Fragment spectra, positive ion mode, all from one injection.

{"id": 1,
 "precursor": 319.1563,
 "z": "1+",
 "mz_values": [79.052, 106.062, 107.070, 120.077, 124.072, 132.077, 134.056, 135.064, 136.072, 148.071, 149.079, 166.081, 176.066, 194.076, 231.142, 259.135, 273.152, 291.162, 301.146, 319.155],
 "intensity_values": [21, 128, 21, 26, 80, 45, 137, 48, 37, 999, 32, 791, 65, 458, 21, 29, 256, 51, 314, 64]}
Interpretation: Precursor loses H2O to 301.146, CH2O2 to 273.152. It comes off at 5.3 min.

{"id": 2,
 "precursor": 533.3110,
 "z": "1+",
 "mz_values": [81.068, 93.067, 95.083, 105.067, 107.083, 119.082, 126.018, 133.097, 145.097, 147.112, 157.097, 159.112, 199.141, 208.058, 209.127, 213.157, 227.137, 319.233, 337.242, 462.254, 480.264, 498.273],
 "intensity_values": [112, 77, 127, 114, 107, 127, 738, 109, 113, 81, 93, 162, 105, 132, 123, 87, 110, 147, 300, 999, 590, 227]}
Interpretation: Precursor loses H2O + NH3 to 498.273. Fragments with one fitting formula: 147.112 C6H15N2O2+, 145.097 C6H13N2O2+, 133.097 C5H13N2O2+, 126.018 C5H4NO3+. It comes off at 5.3 min.

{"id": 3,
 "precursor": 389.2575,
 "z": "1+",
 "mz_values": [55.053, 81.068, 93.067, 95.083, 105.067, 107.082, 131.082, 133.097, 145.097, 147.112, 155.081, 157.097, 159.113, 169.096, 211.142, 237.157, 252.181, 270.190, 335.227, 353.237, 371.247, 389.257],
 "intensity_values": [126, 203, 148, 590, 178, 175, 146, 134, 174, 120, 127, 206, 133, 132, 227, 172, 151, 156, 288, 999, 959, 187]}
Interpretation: Precursor loses H2O to 371.247, 2 H2O to 353.237, 3 H2O to 335.227. Fragments with one fitting formula: 159.113 C7H15N2O2+, 157.097 C7H13N2O2+, 147.112 C6H15N2O2+, 145.097 C6H13N2O2+, 133.097 C5H13N2O2+. It comes off at 5.2 min.

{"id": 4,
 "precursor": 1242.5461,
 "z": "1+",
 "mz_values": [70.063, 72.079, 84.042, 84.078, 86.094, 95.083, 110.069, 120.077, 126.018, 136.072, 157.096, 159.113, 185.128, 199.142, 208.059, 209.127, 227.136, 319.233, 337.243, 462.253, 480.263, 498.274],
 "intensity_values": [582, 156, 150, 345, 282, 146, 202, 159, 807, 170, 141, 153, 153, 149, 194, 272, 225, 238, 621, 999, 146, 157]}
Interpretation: Fragments with one fitting formula: 159.113 C7H15N2O2+, 126.018 C5H4NO3+. It comes off at 5.2 min.

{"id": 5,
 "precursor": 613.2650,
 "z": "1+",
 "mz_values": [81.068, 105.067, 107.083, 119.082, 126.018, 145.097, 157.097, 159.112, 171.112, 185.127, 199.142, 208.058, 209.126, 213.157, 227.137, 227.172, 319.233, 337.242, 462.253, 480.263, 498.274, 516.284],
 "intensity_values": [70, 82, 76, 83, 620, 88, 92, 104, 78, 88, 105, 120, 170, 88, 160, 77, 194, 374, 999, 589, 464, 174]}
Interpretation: Fragments with one fitting formula: 157.097 C7H13N2O2+, 145.097 C6H13N2O2+, 126.018 C5H4NO3+. It comes off at 5.3 min.

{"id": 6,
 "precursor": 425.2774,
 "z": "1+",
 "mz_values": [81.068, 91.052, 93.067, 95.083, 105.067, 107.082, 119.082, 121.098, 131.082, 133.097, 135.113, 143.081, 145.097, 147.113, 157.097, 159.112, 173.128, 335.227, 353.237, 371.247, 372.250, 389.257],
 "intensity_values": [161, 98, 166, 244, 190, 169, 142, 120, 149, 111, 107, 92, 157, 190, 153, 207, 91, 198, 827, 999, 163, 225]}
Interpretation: Precursor loses 2 H2O to 389.257. Fragments with one fitting formula: 157.097 C7H13N2O2+, 147.113 C6H15N2O2+, 145.097 C6H13N2O2+, 143.081 C6H11N2O2+, 135.113 C5H15N2O2+, 133.097 C5H13N2O2+, 131.082 C5H11N2O2+. It comes off at 5.4 min.

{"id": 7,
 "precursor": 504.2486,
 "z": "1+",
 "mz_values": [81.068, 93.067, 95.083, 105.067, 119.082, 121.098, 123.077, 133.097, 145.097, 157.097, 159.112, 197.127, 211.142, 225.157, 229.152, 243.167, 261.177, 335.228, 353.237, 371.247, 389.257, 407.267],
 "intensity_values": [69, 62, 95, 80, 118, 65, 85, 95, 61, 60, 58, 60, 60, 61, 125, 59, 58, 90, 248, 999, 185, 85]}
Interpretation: Fragments with one fitting formula: 145.097 C6H13N2O2+, 133.097 C5H13N2O2+. It comes off at 5.3 min.

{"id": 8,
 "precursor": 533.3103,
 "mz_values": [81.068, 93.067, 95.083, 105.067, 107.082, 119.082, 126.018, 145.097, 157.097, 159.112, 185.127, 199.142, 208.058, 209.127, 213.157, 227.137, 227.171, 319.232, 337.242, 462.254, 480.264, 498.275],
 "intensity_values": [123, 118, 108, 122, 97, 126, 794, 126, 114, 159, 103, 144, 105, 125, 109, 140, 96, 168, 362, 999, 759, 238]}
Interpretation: Fragments with one fitting formula: 159.112 C7H15N2O2+, 145.097 C6H13N2O2+, 126.018 C5H4NO3+. It comes off at 5.2 min.

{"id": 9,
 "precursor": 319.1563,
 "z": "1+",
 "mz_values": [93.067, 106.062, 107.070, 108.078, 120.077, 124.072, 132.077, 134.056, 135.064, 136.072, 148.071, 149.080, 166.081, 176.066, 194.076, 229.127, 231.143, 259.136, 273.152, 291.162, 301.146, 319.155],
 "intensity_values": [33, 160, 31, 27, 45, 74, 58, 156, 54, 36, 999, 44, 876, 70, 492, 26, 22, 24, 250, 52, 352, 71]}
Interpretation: Precursor loses H2O to 301.146, CH2O2 to 273.152. It comes off at 5.3 min.

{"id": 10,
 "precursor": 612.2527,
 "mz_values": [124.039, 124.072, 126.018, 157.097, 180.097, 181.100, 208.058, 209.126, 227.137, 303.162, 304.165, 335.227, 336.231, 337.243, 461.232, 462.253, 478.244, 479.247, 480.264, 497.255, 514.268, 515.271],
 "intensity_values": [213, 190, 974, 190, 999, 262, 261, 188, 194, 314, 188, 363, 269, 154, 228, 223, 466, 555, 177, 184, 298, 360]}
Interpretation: Fragments with one fitting formula: 157.097 C7H13N2O2+, 126.018 C5H4NO3+, 124.039 C6H6NO2+. It comes off at 5.2 min.

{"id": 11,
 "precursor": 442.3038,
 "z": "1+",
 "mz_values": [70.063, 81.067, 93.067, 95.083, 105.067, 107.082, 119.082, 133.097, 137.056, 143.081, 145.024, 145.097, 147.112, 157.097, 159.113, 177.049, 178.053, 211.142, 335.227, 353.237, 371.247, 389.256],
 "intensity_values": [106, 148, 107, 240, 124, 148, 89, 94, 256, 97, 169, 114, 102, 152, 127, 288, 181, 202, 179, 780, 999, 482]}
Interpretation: Fragments with one fitting formula: 159.113 C7H15N2O2+, 147.112 C6H15N2O2+, 145.097 C6H13N2O2+, 143.081 C6H11N2O2+, 133.097 C5H13N2O2+. It comes off at 5.2 min.

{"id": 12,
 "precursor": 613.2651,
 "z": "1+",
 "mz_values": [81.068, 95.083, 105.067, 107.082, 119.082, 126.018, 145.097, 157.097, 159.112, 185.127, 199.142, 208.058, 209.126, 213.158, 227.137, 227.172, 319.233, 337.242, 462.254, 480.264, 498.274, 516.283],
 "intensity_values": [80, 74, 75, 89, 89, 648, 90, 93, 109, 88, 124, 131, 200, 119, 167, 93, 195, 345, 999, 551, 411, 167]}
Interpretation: Fragments with one fitting formula: 145.097 C6H13N2O2+, 126.018 C5H4NO3+. It comes off at 5.2 min.

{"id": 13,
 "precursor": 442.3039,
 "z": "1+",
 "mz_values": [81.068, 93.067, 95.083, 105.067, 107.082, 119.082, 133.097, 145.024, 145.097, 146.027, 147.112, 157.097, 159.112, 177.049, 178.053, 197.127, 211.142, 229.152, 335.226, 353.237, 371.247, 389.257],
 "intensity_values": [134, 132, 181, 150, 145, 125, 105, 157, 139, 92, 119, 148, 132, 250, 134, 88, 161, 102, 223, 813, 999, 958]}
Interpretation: Fragments with one fitting formula: 147.112 C6H15N2O2+, 145.097 C6H13N2O2+, 133.097 C5H13N2O2+. It comes off at 5.4 min.

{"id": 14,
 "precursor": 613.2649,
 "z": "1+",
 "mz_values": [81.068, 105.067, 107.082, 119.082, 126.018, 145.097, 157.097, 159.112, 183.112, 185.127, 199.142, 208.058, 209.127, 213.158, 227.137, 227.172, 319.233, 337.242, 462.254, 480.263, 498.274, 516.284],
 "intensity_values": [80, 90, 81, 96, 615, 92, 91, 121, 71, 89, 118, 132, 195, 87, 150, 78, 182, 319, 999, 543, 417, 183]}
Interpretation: Fragments with one fitting formula: 145.097 C6H13N2O2+, 126.018 C5H4NO3+. It comes off at 5.4 min.

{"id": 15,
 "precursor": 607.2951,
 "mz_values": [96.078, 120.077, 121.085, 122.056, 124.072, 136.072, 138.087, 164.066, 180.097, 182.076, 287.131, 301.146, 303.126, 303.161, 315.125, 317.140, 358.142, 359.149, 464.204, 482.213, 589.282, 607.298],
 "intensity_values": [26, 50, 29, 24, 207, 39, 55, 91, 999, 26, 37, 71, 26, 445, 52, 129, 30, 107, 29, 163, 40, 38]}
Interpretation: Tentative formulas, best first: C33H43N4O5S+ 0.12. It comes off at 5.2 min.

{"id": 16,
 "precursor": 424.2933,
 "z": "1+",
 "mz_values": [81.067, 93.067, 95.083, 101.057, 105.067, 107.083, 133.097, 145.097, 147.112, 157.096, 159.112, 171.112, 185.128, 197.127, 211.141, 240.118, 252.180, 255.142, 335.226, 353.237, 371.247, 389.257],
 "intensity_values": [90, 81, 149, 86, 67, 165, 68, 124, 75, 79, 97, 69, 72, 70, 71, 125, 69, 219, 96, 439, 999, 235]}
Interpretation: Precursor loses H2O + NH3 to 389.257. Fragments with one fitting formula: 147.112 C6H15N2O2+, 145.097 C6H13N2O2+, 133.097 C5H13N2O2+. It comes off at 5.3 min.

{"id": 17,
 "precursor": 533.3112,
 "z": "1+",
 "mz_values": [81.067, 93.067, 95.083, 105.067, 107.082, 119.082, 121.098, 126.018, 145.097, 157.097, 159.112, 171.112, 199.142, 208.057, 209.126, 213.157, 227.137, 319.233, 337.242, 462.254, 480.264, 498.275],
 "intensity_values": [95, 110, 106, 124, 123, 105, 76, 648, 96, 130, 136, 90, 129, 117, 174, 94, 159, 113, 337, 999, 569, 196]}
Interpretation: Precursor loses H2O + NH3 to 498.275. Fragments with one fitting formula: 145.097 C6H13N2O2+, 126.018 C5H4NO3+. It comes off at 5.4 min.

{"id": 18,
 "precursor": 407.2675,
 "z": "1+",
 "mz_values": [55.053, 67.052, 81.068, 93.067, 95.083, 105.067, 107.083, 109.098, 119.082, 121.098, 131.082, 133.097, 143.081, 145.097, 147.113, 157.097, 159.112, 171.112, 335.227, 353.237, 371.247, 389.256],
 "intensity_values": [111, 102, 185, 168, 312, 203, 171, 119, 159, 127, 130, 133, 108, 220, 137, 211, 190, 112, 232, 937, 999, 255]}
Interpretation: Precursor loses H2O to 389.256, 2 H2O to 371.247. Fragments with one fitting formula: 147.113 C6H15N2O2+, 145.097 C6H13N2O2+, 143.081 C6H11N2O2+, 133.097 C5H13N2O2+. It comes off at 5.3 min.

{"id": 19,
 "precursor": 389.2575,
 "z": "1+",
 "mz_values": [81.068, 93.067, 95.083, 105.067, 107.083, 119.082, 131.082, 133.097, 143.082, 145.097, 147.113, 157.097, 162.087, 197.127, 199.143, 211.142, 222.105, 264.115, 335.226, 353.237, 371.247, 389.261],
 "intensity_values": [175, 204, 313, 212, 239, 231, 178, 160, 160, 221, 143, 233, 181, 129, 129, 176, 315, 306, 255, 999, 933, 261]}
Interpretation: Precursor loses H2O to 371.247, 2 H2O to 353.237, 3 H2O to 335.226. Fragments with one fitting formula: 147.113 C6H15N2O2+, 145.097 C6H13N2O2+, 143.082 C6H11N2O2+, 133.097 C5H13N2O2+, 131.082 C5H11N2O2+. It comes off at 5.3 min.

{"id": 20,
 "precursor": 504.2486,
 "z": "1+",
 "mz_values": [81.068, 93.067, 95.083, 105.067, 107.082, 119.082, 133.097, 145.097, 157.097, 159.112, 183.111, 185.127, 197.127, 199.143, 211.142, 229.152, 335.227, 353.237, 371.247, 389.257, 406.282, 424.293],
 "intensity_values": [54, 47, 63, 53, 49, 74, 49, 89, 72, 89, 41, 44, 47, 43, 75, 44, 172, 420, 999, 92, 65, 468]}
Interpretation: Precursor loses SO3 to 424.293. Fragments with one fitting formula: 145.097 C6H13N2O2+. It comes off at 5.4 min.

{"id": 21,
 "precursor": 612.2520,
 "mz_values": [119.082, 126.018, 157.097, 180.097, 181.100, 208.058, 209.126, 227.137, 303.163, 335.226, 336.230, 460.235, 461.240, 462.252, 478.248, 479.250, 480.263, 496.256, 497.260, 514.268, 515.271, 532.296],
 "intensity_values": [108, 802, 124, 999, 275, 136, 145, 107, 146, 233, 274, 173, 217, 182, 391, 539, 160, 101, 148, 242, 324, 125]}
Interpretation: Precursor loses SO3 to 532.296. Fragments with one fitting formula: 157.097 C7H13N2O2+, 126.018 C5H4NO3+. It comes off at 5.3 min.

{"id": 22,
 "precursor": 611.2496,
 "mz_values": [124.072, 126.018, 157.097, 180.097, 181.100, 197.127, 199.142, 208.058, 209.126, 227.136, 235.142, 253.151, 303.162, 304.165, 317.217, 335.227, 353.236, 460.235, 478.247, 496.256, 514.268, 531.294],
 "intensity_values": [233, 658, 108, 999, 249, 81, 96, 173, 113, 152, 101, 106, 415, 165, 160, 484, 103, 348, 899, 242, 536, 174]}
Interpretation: Fragments with one fitting formula: 126.018 C5H4NO3+. It comes off at 5.2 min.

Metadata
Sample origin: Mus musculus
MS platform: Q Exactive
Study: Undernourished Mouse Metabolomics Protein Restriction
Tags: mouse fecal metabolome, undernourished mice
